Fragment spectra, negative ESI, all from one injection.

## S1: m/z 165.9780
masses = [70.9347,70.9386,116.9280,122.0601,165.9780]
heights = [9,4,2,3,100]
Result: Reads as inorganic or metal-containing ion. Estimated probability 0.80. Retention time: 11.0 min. CE 21.5.

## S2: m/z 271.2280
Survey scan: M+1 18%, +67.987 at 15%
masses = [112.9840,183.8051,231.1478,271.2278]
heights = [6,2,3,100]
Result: Best ion formula, uncertain: C16H31O3-. Retention time: 11.0 min. CE 21.5.

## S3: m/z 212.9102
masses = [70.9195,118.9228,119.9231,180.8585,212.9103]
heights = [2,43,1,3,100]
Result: Reads as inorganic or metal-containing ion. Estimated probability 0.80. Retention time: 11.0 min. CE 21.5.

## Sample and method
Species: Solanum lycopersicum
Acquired on: Thermo Q Exactive Plus Orbitrap
Sample metadata: extract: isopropanol/chloroform/methanol lipid extraction; treatment: hypoxia (48 h waterlogging); method: C30 reversed phase, negative mode; strain: Moneymaker; material: roots; chromatography: Reversed phase; Thermo Accucore C30 (150 x 2.1mm,2.6um)
Dataset: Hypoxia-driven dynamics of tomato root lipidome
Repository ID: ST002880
